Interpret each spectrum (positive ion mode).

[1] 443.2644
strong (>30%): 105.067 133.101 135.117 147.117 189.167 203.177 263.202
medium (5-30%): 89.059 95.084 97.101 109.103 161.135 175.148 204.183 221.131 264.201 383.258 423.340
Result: Ion formula probably C23H39O8+. Some main peaks are unassigned, so the spectrum may be mixed. tR 5.8 min.

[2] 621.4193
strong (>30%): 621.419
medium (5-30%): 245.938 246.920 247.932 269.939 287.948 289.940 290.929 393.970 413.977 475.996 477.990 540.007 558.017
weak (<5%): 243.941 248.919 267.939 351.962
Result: Ion formula probably C30H62NaO11+. This ion alone may not settle the call. tR 5.8 min.

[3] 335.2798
strong (>30%): 89.059 133.086 195.123 [C8H19O5+]
medium (5-30%): 85.101 [C6H13+] 90.065 146.876 177.114 196.123 335.284
weak (<5%): 98.987 99.117 142.164 167.179 [C12H23+] 177.037 184.851 229.218
Result: [M+H]+ of C18H38O5; a weak lead is 2-[2-[2-(2-decoxyethoxy)ethoxy]ethoxy]ethanol, CCCCCCCCCCOCCOCCOCCOCCO or something close to it. tR 5.8 min.
Chance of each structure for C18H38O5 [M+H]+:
- 2-[2-[2-(2-decoxyethoxy)ethoxy]ethoxy]ethanol, CCCCCCCCCCOCCOCCOCCOCCO: 0.54
- 2-[2-[2-[2-(3-methylnonoxy)ethoxy]ethoxy]ethoxy]ethanol, CCCCCCC(C)CCOCCOCCOCCOCCO: 0.06
- 2-[2-[2-[2-(2-methylnonoxy)ethoxy]ethoxy]ethoxy]ethanol, CCCCCCCC(C)COCCOCCOCCOCCO: 0.03
- other: 0.37

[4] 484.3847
strong (>30%): 89.059 [C4H9O2+] 133.086 327.201 [C14H31O8+] 467.359 [C24H51O8+] 484.384 [precursor]
medium (5-30%): 85.102 [C6H13+] 87.044 [C4H7O2+] 177.111 221.139 [C10H21O5+] 239.152 328.205 468.359
weak (<5%): 104.073 107.070 134.093 178.118 229.220 283.174
Result: [M+NH4]+ of C24H50O8; a weak lead is CCCCCCCCCCOCCOCCOCCOCCOCCOCCOCCO or something close to it. Class: Organooxygen compounds. tR 5.8 min.
Chance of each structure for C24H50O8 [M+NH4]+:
- CCCCCCCCCCOCCOCCOCCOCCOCCOCCOCCO: 0.57
- CC(C)CCCCCCCOCCOCCOCCOCCOCCOCCOCCO: 0.06
- other: 0.37

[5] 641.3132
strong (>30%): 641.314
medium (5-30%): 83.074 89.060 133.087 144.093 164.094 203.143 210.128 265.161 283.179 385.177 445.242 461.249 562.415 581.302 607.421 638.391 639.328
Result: Neutral losses: C6H12O6 to 461.249. By mass alone: 89.060 C4H9O2+. Often a marker: 89.060 (polyethylene glycol unit); isomers are possible. No confident formula. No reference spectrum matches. tR 5.8 min.

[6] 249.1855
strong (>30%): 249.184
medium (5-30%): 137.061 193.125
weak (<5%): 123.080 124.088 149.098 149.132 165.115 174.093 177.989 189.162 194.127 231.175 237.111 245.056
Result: Composition C16H25O2+; not identified further. A better scan would help confirm this. tR 5.8 min.

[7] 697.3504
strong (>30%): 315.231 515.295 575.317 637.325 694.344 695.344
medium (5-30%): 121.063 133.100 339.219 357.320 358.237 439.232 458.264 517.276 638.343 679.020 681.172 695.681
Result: Neutral losses: C2H4O2 to 637.325. No confident formula. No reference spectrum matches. tR 5.8 min.

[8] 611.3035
strong (>30%): 611.305 [precursor]
medium (5-30%): 229.196 [C17H25+] 371.223 431.237 [C23H36NaO6+] 489.284 491.262 551.282 [C27H44NaO10+] 552.285 609.326
weak (<5%): 147.117 [C11H15+] 161.134 173.135 174.141 372.224 492.269 549.299 [C28H46NaO9+] 553.292 608.322
Result: Ion formula probably C29H48NaO12+. A better scan would help confirm this. tR 5.9 min.

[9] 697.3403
strong (>30%): 635.342 [C32H52NaO11+] 637.323 [C33H49O12+] 695.358 697.341 [precursor]
medium (5-30%): 101.060 [C5H9O2+] 133.087 185.133 [C14H17+] 256.216 397.229 448.784 457.261 [C20H41O11+] 458.264 515.298 517.283 [C22H45O13+] 575.322 [C32H47O9+] 577.301 [C31H45O10+] 636.334 638.329
Result: Ion formula probably C33H54NaO14+. A better scan would help confirm this. tR 5.9 min.

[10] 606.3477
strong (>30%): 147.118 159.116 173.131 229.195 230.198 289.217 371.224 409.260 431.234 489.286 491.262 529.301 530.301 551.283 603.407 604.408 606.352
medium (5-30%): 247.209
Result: By mass alone: 159.116 C12H15+. No confident formula. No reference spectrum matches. tR 5.9 min.

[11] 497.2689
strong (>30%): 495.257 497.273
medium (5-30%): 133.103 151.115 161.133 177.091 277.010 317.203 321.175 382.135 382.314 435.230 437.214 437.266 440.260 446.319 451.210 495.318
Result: By mass alone: 161.133 C12H17+. No confident formula. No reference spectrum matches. tR 5.9 min.

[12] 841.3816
strong (>30%): 839.404 841.383 [precursor]
medium (5-30%): 157.101 [C12H13+] 171.115 [C13H15+] 279.209 280.213 339.231 [C23H31O2+] 601.298 659.338 721.337 779.386 [C40H52N8NaO7+] 781.360 [C39H50N8NaO8+] 782.363 [C40H51N6NaO9+•]
weak (<5%): 133.099 541.287 760.390 838.436 839.481
Result: Ion formula probably C41H54N8NaO10+. A better scan would help confirm this. tR 5.9 min.

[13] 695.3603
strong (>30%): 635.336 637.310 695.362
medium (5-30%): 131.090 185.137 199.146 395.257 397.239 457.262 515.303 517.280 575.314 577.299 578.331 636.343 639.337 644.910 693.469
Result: Ion formula probably C36H55O13+. A better scan would help confirm this. tR 5.9 min.

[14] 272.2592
strong (>30%): 230.249 [C14H32NO+] 272.259 [precursor]
medium (5-30%): 90.091 [C4H12NO+] 212.236 [C14H30N+] 231.252 254.249
weak (<5%): 85.103 213.240 227.200 [C14H27O2+] 231.830
Result: Composition C16H34NO2+; not identified further. A better scan would help confirm this. tR 5.9 min.

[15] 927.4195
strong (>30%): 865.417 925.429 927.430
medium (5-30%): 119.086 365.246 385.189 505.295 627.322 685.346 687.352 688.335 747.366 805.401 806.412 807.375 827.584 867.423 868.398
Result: By mass alone: 119.086 C9H11+. No confident formula. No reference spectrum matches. tR 5.9 min.

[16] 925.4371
strong (>30%): 925.436 [precursor]
medium (5-30%): 297.185 [C20H25O2+] 365.245 385.182 [C17H30NaO8+] 425.266 625.334 [C34H50NaO9+] 627.320 685.344 745.385 747.353 [C37H56NaO14+] 807.373 865.349 865.438 866.424 867.384 868.394 922.006 922.491
Result: Ion formula probably C44H70NaO19+. A better scan would help confirm this. tR 5.9 min.

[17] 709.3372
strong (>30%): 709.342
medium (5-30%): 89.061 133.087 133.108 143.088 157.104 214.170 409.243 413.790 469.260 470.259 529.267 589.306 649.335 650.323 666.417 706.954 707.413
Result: Ion formula probably C34H54NaO14+. A better scan would help confirm this. tR 5.9 min.

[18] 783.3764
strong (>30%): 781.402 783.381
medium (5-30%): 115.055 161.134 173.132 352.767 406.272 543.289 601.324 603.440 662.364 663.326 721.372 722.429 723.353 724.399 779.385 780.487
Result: Neutral losses: C2H4O2 to 723.353. By mass alone: 173.132 C13H17+. No confident formula. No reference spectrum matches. tR 6.0 min.

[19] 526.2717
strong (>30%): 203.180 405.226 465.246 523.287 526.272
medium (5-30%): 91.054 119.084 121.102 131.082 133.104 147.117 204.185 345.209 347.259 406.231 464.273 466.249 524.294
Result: By mass alone: 147.117 C11H15+, 121.102 C9H13+, 91.054 C7H7+. No confident formula. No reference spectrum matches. tR 6.0 min.

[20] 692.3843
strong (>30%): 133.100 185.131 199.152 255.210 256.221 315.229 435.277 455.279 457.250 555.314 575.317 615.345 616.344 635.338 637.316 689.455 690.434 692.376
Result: Ion formula probably C33H58NO14+. A better scan would help confirm this. tR 6.0 min.

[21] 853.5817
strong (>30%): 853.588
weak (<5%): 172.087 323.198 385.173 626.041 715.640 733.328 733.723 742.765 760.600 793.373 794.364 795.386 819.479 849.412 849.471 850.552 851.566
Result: Ion formula probably C42H86NaO15+. This ion alone may not settle the call. tR 6.0 min.

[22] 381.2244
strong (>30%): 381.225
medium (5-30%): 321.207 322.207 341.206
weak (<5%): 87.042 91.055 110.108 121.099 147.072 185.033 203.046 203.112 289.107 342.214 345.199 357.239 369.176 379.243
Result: Ion formula probably C19H34NaO6+. A better scan would help confirm this. tR 6.0 min.

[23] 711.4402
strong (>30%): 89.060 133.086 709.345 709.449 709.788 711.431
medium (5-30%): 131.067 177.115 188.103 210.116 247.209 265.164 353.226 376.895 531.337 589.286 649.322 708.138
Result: By mass alone: 89.060 C4H9O2+. Often a marker: 89.060 (polyethylene glycol unit); isomers are possible. No confident formula. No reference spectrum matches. tR 6.0 min.

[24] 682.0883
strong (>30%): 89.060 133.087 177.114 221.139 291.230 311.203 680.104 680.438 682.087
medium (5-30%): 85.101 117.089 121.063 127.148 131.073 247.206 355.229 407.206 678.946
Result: By mass alone: 127.148 C9H19+, 89.060 C4H9O2+, 85.101 C6H13+. Often a marker: 89.060 (polyethylene glycol unit); isomers are possible. No confident formula. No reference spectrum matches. tR 6.0 min.

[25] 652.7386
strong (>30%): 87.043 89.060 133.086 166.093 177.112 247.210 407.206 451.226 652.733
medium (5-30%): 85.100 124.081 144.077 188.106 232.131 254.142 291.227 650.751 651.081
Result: By mass alone: 89.060 C4H9O2+, 87.043 C4H7O2+. Often a marker: 89.060 (polyethylene glycol unit); isomers are possible. No confident formula. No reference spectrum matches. tR 6.1 min.

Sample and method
Organism: Homo sapiens
Acquired on: maXis
Study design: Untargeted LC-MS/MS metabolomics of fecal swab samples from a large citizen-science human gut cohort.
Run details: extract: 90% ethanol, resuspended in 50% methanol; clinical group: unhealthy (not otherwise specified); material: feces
Title: AmericanGut3K dataset
Accession: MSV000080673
